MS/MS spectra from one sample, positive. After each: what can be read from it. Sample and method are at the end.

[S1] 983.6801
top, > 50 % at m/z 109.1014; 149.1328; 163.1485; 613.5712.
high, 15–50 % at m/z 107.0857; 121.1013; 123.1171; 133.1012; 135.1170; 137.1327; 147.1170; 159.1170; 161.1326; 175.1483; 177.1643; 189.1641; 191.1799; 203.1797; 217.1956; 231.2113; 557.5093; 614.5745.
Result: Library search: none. No confident formula. Low-mass fragments fit 163.1485 C12H19+, 161.1326 C12H17+, 159.1170 C12H15+, 149.1328 C11H17+, 147.1170 C11H15+, 137.1327 C10H17+, 135.1170 C10H15+, 133.1012 C10H13+, 123.1171 C9H15+, 121.1013 C9H13+, 109.1014 C8H13+, 107.0857 C8H11+. It comes off at 318 s.

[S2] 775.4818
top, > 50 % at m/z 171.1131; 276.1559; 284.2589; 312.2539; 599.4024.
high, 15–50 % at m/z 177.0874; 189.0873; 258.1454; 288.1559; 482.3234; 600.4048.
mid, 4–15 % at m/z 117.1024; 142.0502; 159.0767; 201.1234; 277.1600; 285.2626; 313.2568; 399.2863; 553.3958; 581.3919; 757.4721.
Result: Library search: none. No confident formula. Neutral losses: H2O to 757.4721. Low-mass fragments fit 171.1131 C8H15N2O2+, 159.0767 C6H11N2O3+, 142.0502 C6H8NO3+, 117.1024 C5H13N2O+. It comes off at 351 s.

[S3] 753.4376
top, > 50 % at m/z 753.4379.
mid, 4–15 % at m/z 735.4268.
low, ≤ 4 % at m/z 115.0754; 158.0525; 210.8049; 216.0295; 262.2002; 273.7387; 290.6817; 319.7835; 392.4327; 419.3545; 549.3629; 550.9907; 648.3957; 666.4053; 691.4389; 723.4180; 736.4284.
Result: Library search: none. No confident formula. Neutral losses: H2O to 735.4268. Low-mass fragments fit 115.0754 C6H11O2+. It comes off at 354 s.

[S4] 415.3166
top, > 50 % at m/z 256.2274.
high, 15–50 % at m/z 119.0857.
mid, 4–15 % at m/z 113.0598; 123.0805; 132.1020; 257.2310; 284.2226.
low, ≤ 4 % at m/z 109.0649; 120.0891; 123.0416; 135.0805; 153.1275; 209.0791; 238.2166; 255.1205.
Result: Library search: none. Tentative formulas, best first: C22H43N2O5+ (84% of fragment height). Top candidate: [M+H]+ of C22H42N2O5. Assuming C22H43N2O5+: fragments: 284.2226 C16H30NO3+, 256.2274 C15H30NO2+, 132.1020 C6H14NO2+, 123.0805 C8H11O+, 119.0857 C9H11+, 113.0598 C6H9O2+. It comes off at 400 s.

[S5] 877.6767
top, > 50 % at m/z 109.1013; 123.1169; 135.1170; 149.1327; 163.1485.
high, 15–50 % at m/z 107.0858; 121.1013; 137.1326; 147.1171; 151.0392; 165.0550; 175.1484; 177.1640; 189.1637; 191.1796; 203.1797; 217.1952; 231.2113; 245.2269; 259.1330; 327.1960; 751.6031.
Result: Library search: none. No confident formula. Low-mass fragments fit 163.1485 C12H19+, 149.1327 C11H17+, 147.1171 C11H15+, 137.1326 C10H17+, 135.1170 C10H15+, 123.1169 C9H15+, 121.1013 C9H13+, 109.1013 C8H13+, 107.0858 C8H11+. It comes off at 405 s.

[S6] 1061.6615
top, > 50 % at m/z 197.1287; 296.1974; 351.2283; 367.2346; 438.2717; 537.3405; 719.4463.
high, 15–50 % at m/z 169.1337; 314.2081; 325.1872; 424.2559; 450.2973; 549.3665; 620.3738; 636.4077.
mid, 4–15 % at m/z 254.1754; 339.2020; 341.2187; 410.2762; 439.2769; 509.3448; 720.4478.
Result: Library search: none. No confident formula. Low-mass fragments fit 169.1337 C9H17N2O+. It comes off at 416 s.

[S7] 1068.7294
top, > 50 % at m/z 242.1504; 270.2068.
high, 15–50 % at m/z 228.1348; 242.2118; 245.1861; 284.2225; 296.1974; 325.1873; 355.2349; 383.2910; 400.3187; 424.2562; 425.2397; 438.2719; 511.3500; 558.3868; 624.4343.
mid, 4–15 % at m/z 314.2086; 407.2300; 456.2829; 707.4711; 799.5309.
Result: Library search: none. No confident formula. It comes off at 433 s.

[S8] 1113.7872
top, > 50 % at m/z 242.1501 [C11H20N3O3+]; 284.2222 [C16H30NO3+]; 438.2725; 525.3648; 638.4490.
high, 15–50 % at m/z 256.2273 [C15H30NO2+]; 310.2130 [C16H28N3O3+]; 325.1874; 355.2350; 397.3059 [C22H41N2O4+]; 414.3333; 421.2443; 456.2814; 572.4028; 721.4871; 739.4987; 834.5703.
mid, 4–15 % at m/z 439.2547; 508.3393; 552.3392; 621.4224; 813.5440.
Result: Tentatively Syringafactin C, CCCCCCCC(O)CC(=O)NC(CC(C)C)C(=O)NC(CC(C)C)C(=O)NC(CCC(N)=O)C(=O)NC(CC(C)C)C(=O)NC(C(=O)NC(C(=O)NC(CC(C)C)C(=O)NC(CC(C)C)C(=O)O)C(C)CC)C(C)O or a related isomer (C55H101N9O13, [M+NH4]+). Likely class: Polypeptides. Confidence 0.52. It comes off at 449 s.

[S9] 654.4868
top, > 50 % at m/z 618.4652 [C37H65NO4P+]; 636.4759 [C37H67NO5P+].
high, 15–50 % at m/z 126.0316 [C2H9NO3P+]; 619.4684.
mid, 4–15 % at m/z 637.4790.
low, ≤ 4 % at m/z 109.0051; 123.0805; 133.0861.
Result: Best ion formula, uncertain: C37H69NO6P+. Confidence 0.72. It comes off at 456 s.
Candidates for C37H68NO6P [M+H]+, with the chance of each: CC(CCC(O)C(O)C(O)COP(=O)(O)CCN)C1CCC2(C)C1CCC1(C)C2CCC2C3(C)CCCC(C)(C)C3CCC21C (in silico) (0.14); something else (0.86)

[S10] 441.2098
top, > 50 % at m/z 123.0418 [C5H8NaO2+]; 441.2100 [precursor].
high, 15–50 % at m/z 137.0575 [C6H10NaO2+]; 179.0682 [C8H12NaO3+]; 181.0838 [C8H14NaO3+]; 193.0837 [C9H14NaO3+]; 197.0788 [C8H14NaO4+]; 209.0787 [C9H14NaO4+]; 237.1100 [C11H18NaO4+]; 251.1260 [C12H20NaO4+]; 311.1471 [C14H24NaO6+].
mid, 4–15 % at m/z 109.1015 [C8H13+]; 121.0625 [C6H10NaO+]; 123.0805 [C8H11O+]; 165.0527 [C7H10NaO3+]; 177.0887 [C9H14NaO2+]; 195.0998 [C9H16NaO3+]; 223.0947 [C10H16NaO4+]; 235.1308 [C12H20NaO3+]; 253.1050 [C11H18NaO5+]; 267.1206 [C12H20NaO5+]; 293.1360 [C14H22NaO5+].
Result: Ion C20H34NaO9+, likely [M+Na]+ of C20H34O9; structure open. Confidence 0.86. It comes off at 492 s.

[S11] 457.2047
top, > 50 % at m/z 123.0418 [C5H8NaO2+]; 137.0575 [C6H10NaO2+].
high, 15–50 % at m/z 121.0626 [C6H10NaO+]; 123.0806 [C8H11O+]; 179.0678 [C8H12NaO3+]; 181.0836 [C8H14NaO3+]; 193.0835 [C9H14NaO3+]; 195.0995 [C9H16NaO3+]; 197.0786 [C8H14NaO4+]; 209.0787 [C9H14NaO4+]; 267.1206 [C12H20NaO5+]; 325.1624 [C15H26NaO6+]; 327.1414 [C14H24NaO7+]; 457.2047 [precursor].
mid, 4–15 % at m/z 109.1012 [C8H13+]; 165.0523 [C7H10NaO3+]; 237.1100 [C11H18NaO4+]; 251.1257 [C12H20NaO4+]; 253.1050 [C11H18NaO5+]; 255.1206 [C11H20NaO5+]; 289.0830; 290.0868.
Result: Ion C20H34NaO10+, likely [M+Na]+ of C20H34O10; structure open. Confidence 0.84. It comes off at 492 s.

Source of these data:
Sample origin: Pseudomonas sp. NP10-3
Mass spectrometer: Q Exactive
Extract: methanol-water (1:1)
Method: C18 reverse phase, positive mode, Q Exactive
Material: culture supernatant
Medium: R2A
Strain: Pseudomonas sp. NP10-3
Title: Populus trees 153 microbial isolates
Keywords: Populus tree, Plant-microbiome
